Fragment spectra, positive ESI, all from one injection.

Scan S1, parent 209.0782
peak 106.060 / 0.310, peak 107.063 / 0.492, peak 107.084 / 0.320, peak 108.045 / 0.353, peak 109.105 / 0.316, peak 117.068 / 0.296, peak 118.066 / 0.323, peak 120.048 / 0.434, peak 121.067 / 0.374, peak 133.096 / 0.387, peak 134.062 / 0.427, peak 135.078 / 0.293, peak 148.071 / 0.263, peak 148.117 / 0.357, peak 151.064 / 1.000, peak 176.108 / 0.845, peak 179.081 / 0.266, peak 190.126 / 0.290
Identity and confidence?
Ion formula probably C9H14NaO4+. This ion alone may not settle the call. Eluted at 2.7 min.

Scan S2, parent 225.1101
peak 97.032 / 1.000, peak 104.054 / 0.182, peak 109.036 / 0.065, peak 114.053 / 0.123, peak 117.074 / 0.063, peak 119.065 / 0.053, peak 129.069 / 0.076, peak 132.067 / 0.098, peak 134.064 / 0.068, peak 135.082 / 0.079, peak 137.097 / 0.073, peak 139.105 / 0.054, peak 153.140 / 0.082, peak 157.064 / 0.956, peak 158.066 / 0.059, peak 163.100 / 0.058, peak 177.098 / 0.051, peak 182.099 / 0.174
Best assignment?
Ion formula probably C12H17O4+. This scan alone may not settle the call. Much of the strong signal is not assigned to this ion. Eluted at 4.2 min.

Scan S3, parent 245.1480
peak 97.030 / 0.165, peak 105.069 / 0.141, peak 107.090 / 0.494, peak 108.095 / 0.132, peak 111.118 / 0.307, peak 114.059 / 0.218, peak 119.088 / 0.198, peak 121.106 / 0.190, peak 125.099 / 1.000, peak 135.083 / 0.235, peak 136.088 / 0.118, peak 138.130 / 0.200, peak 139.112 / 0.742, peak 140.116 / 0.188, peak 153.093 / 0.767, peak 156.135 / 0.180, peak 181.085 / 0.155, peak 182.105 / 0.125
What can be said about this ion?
No confident match or formula. Eluted at 4.2 min.

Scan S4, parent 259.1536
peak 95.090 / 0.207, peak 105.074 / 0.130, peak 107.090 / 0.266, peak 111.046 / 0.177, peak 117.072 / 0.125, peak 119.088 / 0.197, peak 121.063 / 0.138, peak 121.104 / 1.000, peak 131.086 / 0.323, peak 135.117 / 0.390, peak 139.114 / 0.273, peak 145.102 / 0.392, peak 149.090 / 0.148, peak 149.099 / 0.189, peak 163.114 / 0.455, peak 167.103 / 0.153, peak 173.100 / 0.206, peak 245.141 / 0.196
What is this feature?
C13H23O5+; most likely C13H22O5 as [M+H]+. No structure assigned. Much of the strong signal is not assigned to this ion. Eluted at 4.2 min.

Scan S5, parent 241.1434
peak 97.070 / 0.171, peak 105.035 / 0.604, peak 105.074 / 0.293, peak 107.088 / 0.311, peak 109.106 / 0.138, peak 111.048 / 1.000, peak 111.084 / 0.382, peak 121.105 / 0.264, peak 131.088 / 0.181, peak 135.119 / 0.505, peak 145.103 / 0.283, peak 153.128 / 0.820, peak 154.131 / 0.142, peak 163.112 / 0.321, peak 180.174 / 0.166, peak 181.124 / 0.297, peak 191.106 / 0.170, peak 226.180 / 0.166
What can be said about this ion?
Ion formula probably C13H21O4+. Much of the strong signal is not assigned to this ion. Eluted at 4.3 min.

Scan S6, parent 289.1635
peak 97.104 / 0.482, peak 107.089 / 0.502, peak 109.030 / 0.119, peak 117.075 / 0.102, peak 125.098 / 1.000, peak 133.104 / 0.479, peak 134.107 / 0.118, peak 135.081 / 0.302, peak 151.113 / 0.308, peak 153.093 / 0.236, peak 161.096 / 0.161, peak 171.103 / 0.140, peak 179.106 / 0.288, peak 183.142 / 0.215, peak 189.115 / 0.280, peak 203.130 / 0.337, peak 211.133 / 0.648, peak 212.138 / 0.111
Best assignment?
Ion formula probably C14H25O6+. Much of the strong signal is not assigned to this ion. Eluted at 4.4 min.

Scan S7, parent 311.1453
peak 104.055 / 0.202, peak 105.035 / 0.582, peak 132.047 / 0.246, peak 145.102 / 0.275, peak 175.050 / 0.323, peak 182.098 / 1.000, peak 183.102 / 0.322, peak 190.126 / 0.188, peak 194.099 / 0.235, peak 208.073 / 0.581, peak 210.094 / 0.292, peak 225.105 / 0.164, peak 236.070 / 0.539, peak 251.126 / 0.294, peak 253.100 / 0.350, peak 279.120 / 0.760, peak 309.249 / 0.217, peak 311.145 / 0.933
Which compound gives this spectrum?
Mass differences fit CH4O to 279.120, C2H4O2 to 251.126. Eluted at 4.4 min.

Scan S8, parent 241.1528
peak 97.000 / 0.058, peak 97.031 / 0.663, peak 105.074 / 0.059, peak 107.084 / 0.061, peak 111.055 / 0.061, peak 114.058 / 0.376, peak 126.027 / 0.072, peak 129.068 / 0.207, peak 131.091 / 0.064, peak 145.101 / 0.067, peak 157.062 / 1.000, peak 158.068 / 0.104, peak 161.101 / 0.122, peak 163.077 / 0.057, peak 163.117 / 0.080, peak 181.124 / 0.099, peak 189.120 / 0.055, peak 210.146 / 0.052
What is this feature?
Ion formula probably C12H21N2O3+. Eluted at 4.4 min.

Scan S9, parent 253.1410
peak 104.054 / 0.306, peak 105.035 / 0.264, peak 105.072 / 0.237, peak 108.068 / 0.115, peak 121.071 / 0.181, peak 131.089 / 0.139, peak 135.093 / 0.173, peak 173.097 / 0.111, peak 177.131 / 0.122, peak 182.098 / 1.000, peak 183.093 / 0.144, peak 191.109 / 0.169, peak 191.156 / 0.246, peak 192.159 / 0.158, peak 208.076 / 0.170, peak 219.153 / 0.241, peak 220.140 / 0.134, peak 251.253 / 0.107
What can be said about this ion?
Ion formula probably C14H21O4+. This scan alone may not settle the call. Much of the strong signal is not assigned to this ion. Eluted at 4.9 min.

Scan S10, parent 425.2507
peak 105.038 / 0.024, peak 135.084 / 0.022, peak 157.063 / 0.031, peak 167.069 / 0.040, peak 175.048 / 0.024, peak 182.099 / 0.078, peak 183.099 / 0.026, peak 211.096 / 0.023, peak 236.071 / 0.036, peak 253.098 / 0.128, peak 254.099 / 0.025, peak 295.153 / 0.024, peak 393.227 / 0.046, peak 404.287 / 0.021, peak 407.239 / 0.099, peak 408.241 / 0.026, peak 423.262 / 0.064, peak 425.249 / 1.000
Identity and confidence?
Mass differences fit H2O to 407.239, CH4O to 393.227. Eluted at 5.2 min.

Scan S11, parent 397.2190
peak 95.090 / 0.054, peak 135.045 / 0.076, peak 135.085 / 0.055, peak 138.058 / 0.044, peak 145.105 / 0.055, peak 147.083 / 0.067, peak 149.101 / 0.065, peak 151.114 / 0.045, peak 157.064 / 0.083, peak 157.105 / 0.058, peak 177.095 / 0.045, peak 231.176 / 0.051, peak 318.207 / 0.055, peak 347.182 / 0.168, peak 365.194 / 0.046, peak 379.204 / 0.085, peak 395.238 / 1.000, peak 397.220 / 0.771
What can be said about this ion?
Ion formula probably C19H34NaO7+. The call may need more than this one scan. Eluted at 5.2 min.

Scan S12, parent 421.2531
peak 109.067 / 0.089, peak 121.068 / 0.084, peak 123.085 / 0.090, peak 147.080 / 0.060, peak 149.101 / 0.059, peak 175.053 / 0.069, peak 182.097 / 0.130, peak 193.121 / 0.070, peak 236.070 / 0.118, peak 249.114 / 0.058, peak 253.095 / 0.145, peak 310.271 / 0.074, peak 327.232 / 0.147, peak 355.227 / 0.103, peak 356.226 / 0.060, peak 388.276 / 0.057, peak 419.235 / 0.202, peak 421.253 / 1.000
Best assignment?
Ion formula probably C24H37O6+. This scan alone may not settle the call. Eluted at 5.3 min.

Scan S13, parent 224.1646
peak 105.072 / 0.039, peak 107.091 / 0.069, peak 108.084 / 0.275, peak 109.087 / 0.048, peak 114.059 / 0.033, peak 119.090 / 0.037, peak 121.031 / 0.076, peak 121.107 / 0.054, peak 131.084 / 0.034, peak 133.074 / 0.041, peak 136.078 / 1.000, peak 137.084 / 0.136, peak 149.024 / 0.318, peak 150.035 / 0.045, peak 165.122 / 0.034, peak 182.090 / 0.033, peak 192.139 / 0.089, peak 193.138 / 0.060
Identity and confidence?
Ion formula probably C13H22NO2+. Much of the strong signal is not assigned to this ion. Eluted at 5.3 min.

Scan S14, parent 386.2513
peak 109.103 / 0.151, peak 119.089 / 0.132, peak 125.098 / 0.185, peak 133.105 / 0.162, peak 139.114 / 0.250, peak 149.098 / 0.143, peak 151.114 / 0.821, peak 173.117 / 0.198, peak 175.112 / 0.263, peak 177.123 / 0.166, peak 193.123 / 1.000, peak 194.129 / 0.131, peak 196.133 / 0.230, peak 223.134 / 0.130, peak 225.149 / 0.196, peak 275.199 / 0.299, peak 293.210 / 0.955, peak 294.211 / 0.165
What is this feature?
Ion formula probably C20H36NO6+. Eluted at 5.3 min.
Peak assignments: 293.210: C18H29O3+ loss of C2H7NO3 | 275.199: C18H27O2+ loss of C2H9NO4 | 225.149: C13H21O3+ loss of C7H15NO3 | 223.134: C13H19O3+ loss of C7H17NO3 | 196.133: C11H18NO2+ loss of C9H18O4 | 193.123: C12H17O2+ loss of C8H19NO4 | 175.112: C12H15O+ | 173.117: C9H17O3+

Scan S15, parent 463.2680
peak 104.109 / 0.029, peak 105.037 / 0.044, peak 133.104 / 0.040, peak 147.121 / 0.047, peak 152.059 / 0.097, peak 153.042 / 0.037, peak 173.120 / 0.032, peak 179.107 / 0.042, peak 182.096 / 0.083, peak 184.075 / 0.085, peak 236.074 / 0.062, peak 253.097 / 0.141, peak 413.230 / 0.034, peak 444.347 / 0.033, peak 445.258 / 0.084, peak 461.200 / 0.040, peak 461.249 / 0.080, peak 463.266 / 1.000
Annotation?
Mass differences fit H2O to 445.258. Eluted at 5.4 min.

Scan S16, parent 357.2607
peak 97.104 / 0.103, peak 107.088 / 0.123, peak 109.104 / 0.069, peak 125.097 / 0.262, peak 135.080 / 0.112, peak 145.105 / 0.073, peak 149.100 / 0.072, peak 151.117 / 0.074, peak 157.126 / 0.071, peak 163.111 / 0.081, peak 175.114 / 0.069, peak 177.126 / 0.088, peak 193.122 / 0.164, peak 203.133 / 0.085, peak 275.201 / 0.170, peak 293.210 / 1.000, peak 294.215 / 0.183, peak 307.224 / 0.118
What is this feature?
Ion formula probably C20H37O5+. Eluted at 5.4 min.
Peak assignments: 307.224: C19H31O3+ loss of CH6O2 | 293.210: C18H29O3+ loss of C2H8O2 | 275.201: C18H27O2+ loss of C2H10O3 | 193.122: C12H17O2+ loss of C8H20O3 | 177.126: C12H17O+ loss of C8H20O4 | 163.111: C11H15O+ loss of C9H22O4 | 135.080: C9H11O+ | 125.097: C8H13O+

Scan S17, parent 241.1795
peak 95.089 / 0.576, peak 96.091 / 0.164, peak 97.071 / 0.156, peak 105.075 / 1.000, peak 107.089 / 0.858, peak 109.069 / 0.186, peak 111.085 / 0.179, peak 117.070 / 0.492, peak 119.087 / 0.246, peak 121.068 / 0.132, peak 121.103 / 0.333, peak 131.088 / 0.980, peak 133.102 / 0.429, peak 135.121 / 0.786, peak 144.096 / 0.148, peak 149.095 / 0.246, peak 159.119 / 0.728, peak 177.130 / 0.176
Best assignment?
Ion formula probably C14H25O3+. Much of the strong signal is not assigned to this ion. Eluted at 5.6 min.

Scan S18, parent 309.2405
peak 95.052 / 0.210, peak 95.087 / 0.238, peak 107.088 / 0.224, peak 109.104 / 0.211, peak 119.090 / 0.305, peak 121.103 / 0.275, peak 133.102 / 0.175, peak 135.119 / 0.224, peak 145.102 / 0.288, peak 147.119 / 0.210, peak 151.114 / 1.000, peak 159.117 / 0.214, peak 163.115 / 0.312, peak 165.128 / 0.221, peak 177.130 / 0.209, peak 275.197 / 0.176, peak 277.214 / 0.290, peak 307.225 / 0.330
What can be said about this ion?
Ion formula probably C19H33O3+. Much of the strong signal is not assigned to this ion. Eluted at 5.6 min.

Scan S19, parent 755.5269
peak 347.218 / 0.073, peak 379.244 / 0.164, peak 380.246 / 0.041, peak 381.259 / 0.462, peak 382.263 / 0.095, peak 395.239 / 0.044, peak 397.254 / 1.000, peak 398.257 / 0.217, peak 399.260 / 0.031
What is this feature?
Candidate ion formulas, none certain: C42H75O11+ (97% of fragment height). Eluted at 5.6 min.

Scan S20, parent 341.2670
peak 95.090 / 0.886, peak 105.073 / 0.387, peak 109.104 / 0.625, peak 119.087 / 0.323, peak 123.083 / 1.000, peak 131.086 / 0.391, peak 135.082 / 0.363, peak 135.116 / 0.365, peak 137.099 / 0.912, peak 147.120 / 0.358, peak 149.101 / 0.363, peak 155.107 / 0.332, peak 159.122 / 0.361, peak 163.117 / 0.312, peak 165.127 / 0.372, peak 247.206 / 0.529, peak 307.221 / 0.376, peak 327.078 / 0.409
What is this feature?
Ion formula probably C20H37O4+. May be an in-source fragment. Much of the strong signal is not assigned to this ion. Eluted at 5.9 min.

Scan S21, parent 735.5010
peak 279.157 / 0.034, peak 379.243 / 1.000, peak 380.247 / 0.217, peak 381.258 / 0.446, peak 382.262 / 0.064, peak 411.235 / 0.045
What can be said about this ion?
Candidate ion formulas, none certain: C42H71O10+ (100% of fragment height). Eluted at 5.9 min.

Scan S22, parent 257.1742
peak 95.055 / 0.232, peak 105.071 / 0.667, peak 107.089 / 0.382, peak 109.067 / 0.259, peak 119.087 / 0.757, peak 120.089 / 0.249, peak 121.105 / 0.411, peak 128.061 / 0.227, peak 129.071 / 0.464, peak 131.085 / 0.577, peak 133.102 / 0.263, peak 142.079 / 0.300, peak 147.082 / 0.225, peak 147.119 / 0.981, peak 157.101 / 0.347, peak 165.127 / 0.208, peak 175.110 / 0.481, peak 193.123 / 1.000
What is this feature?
Ion formula probably C14H25O4+. Eluted at 6.0 min.
Peak assignments: 193.123: C12H17O2+ loss of C2H8O2 | 175.110: C12H15O+ loss of C2H10O3 | 165.127: C11H17O+ loss of C3H8O3 | 157.101: C12H13+ loss of C2H12O4 | 133.102: C10H13+ loss of C4H12O4 | 131.085: C10H11+ loss of C4H14O4 | 129.071: C10H9+ loss of C4H16O4 | 119.087: C9H11+ loss of C5H14O4 | 105.071: C8H9+ loss of C6H16O4

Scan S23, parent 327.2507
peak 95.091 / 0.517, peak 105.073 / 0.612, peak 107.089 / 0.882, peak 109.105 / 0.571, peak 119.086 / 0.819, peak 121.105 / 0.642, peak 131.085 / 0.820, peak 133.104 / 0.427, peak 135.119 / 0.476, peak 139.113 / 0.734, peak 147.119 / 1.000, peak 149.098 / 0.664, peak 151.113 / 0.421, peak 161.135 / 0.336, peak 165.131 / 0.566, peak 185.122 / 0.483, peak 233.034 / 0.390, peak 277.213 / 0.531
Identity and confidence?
Low-mass fragments fit 139.113 C9H15O+. Eluted at 6.1 min.

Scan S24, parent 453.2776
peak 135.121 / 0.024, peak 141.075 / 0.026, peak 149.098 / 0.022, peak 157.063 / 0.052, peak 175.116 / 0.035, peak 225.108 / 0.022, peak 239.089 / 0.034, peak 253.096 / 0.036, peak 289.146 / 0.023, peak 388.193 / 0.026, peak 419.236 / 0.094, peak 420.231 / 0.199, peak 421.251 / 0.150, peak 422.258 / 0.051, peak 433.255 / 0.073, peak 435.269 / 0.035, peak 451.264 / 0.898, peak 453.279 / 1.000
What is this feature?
Candidate ion formulas, none certain: C24H41N2O4S+ (84% of fragment height). Mass differences fit CH4O to 421.251. Eluted at 6.1 min.

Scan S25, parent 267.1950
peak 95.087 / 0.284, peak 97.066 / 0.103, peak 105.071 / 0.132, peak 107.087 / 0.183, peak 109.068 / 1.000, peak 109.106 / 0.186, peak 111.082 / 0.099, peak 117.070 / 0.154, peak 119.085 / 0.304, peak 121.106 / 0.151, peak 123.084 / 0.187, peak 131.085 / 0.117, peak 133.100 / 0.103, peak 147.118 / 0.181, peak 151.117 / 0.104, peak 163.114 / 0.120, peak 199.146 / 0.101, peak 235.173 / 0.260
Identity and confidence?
Ion formula probably C16H27O3+. Much of the strong signal is not assigned to this ion. Eluted at 6.2 min.

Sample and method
Source given for the study: animalia
Acquired on: maXis
Preparation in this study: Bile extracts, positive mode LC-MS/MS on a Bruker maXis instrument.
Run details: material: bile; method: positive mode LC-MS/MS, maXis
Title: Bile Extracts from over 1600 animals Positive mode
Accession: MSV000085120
